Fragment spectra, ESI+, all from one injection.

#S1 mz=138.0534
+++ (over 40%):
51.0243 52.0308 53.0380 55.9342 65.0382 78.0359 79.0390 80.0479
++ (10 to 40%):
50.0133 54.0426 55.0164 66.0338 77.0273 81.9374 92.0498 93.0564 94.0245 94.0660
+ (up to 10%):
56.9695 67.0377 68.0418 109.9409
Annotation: Ion formula C7H8NO2+; adduct and structure open. Likely class: Pyridines and derivatives. Retention time: 0.1 min.
Peak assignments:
51.0243 = C4H3+
53.0380 = C4H5+
55.0164 = C3H3O+
65.0382 = C5H5+
66.0338 = C4H4N+
80.0479 = C5H6N+
92.0498 = C6H6N+
94.0660 = C6H8N+

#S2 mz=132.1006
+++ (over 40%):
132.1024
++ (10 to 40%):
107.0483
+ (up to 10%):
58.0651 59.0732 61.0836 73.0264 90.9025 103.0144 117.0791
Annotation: Ion formula C6H14NO2+; adduct and structure open. This scan alone may not settle the call. Retention time: 0.2 min.

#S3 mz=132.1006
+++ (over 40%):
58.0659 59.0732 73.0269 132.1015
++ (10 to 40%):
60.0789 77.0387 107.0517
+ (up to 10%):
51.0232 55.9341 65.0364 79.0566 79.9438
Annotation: Ion C6H14NO2+, likely [M+H]+ of C6H13NO2; structure open. Retention time: 0.2 min.
Possible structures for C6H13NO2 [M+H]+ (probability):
Beta-alanine betaine, C[N+](C)(C)CCC(=O)[O-], p=56%
none of these, p=44%
Peak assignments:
51.0232 = C4H3+
58.0659 = C3H8N+
73.0269 = C3H5O2+
132.1015 = precursor

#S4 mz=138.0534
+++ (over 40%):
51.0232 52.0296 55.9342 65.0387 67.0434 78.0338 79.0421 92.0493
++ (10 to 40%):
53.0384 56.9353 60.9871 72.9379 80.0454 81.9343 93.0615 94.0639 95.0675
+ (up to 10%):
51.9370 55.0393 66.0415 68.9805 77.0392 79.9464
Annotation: Ion formula C7H8NO2+; adduct and structure open. Likely class: Pyridines and derivatives. Retention time: 0.2 min.
Peak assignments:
51.0232 = C4H3+
53.0384 = C4H5+
65.0387 = C5H5+
77.0392 = C6H5+
78.0338 = C5H4N+
92.0493 = C6H6N+
94.0639 = C6H8N+

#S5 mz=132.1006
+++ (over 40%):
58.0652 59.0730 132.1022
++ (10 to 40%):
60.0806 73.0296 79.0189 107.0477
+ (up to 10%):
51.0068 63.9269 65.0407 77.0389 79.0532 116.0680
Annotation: Ion C6H14NO2+, likely [M+H]+ of C6H13NO2; structure open. Retention time: 0.3 min.
Possible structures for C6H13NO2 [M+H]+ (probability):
Beta-alanine betaine, C[N+](C)(C)CCC(=O)[O-], p=55%
none of these, p=45%
Peak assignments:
58.0652 = C3H8N+
60.0806 = C3H10N+
73.0296 = C3H5O2+
79.0532 = C6H7+
132.1022 = precursor

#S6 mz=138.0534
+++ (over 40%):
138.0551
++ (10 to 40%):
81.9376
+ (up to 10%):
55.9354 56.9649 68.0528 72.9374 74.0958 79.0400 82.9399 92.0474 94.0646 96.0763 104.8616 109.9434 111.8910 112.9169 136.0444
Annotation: Ion formula C7H8NO2+; adduct and structure open. This scan alone may not settle the call. Retention time: 0.3 min.

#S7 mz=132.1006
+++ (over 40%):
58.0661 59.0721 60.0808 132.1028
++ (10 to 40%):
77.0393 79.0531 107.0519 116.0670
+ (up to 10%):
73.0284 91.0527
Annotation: Ion C6H14NO2+, likely [M+H]+ of C6H13NO2; structure open. Retention time: 0.3 min.
Possible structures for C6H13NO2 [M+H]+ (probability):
Beta-alanine betaine, C[N+](C)(C)CCC(=O)[O-], p=55%
none of these, p=45%
Peak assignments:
58.0661 = C3H8N+
60.0808 = C3H10N+
73.0284 = C3H5O2+
79.0531 = C6H7+
132.1028 = precursor

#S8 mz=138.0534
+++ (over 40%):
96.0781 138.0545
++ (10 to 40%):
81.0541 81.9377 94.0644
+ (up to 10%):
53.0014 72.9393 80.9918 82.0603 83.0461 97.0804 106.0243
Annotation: Best ion formula, uncertain: C7H8NO2+. Much of the strong signal is not assigned to this ion. Retention time: 0.3 min.

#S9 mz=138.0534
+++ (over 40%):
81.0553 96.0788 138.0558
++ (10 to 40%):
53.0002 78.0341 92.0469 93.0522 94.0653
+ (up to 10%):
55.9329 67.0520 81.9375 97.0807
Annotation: Ion formula C7H8NO2+; adduct and structure open. This scan alone may not settle the call. Much of the strong signal is not assigned to this ion. Retention time: 0.3 min.

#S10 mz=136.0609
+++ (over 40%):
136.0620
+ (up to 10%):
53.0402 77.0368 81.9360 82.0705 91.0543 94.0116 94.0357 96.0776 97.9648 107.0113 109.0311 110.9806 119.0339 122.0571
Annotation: Ion formula C5H6N5+; adduct and structure open. This scan alone may not settle the call. Retention time: 0.4 min.

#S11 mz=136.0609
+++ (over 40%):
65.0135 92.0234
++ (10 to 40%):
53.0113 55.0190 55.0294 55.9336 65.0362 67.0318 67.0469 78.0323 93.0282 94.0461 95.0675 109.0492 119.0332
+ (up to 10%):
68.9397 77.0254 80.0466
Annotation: Ion formula C5H6N5+; adduct and structure open. This scan alone may not settle the call. Retention time: 0.4 min.
Peak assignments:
55.0294 = C2H3N2+
65.0135 = C3HN2+
92.0234 = C4H2N3+
109.0492 = C4H5N4+
119.0332 = C5H3N4+

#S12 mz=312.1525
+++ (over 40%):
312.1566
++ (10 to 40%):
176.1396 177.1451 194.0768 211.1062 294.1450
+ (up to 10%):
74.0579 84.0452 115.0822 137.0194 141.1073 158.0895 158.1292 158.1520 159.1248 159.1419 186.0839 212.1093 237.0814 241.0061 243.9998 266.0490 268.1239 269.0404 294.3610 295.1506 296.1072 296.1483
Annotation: Ion C14H22N3O5+, likely [M+H]+ of C14H21N3O5; structure open. This scan alone may not settle the call. Retention time: 0.4 min.
Possible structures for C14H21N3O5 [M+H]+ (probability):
CC(O)C(N)C(=O)NCCCNC(=O)c1cccc(O)c1O (in silico), p=12%
none of these, p=88%
Peak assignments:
84.0452 = C4H6NO+
137.0194 = C2H5N2O5+
158.1292 = C7H16N3O+
176.1396 = C7H18N3O2+
194.0768 = C5H12N3O5+
211.1062 = C10H15N2O3+
294.1450 = C14H20N3O4+
312.1566 = precursor

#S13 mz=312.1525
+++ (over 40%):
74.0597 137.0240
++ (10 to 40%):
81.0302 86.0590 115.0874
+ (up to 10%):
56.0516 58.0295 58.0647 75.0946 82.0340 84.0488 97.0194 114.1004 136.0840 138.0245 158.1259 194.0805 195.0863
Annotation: Ion C14H22N3O5+, likely [M+H]+ of C14H21N3O5; structure open. This scan alone may not settle the call. Retention time: 0.4 min.
Possible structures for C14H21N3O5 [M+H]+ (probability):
CC(O)C(N)C(=O)NCCCNC(=O)c1cccc(O)c1O (in silico), p=12%
none of these, p=88%
Peak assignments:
58.0295 = C2H4NO+
58.0647 = C3H8N+
74.0597 = C3H8NO+
86.0590 = C4H8NO+
115.0874 = C5H11N2O+
137.0240 = C7H5O3+
194.0805 = C10H12NO3+

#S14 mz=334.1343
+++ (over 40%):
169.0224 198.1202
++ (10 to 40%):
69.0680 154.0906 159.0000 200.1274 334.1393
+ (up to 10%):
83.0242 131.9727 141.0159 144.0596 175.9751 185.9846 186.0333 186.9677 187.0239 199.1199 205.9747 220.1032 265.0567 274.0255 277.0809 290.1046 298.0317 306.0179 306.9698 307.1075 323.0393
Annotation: Small ions: 169.0224 C6H5N2O4+, 83.0242 C3H3N2O+, 69.0680 C5H9+. No formula scored well. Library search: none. Retention time: 0.5 min.

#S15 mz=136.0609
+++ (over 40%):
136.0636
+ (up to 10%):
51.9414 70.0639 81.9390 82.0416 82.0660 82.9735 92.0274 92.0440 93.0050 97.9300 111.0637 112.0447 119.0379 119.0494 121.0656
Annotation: Small ions: 82.0660 C5H8N+, 70.0639 C4H8N+. Often a marker: 70.0639 (proline immonium); isomers are possible. No formula scored well. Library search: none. Retention time: 0.5 min.

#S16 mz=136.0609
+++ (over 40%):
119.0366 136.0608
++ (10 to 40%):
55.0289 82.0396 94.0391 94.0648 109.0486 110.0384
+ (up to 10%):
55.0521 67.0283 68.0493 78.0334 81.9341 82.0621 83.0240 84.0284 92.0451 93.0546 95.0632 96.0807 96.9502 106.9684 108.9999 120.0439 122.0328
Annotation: Ion formula C5H6N5+; adduct and structure open. Retention time: 0.5 min.

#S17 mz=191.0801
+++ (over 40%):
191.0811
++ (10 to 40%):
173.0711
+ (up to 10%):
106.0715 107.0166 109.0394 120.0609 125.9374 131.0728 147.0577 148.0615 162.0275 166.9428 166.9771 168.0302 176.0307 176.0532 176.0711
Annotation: Ion formula C10H11N2O2+; adduct and structure open. This scan alone may not settle the call. Retention time: 0.5 min.

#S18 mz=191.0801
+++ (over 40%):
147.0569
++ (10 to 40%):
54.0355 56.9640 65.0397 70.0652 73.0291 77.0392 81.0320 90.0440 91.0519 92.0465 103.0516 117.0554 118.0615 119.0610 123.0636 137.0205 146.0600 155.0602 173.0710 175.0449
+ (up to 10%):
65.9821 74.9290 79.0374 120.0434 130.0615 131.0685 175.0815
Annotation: Ion C10H11N2O2+, likely [M+H]+ of C10H10N2O2; structure open. Much of the strong signal is not assigned to this ion. Retention time: 0.5 min.

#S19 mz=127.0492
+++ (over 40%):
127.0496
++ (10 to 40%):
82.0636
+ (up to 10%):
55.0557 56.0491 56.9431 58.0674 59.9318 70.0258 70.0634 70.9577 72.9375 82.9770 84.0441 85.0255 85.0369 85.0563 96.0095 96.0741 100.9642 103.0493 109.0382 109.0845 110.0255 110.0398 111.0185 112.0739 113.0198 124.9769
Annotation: Best ion formula, uncertain: C5H7N2O2+. Retention time: 0.5 min.

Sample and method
Species: Antarctic bacteria
Mass spectrometer: Agilent QTOF
Run details: medium: R2YE; treatment: untreated control
Dataset: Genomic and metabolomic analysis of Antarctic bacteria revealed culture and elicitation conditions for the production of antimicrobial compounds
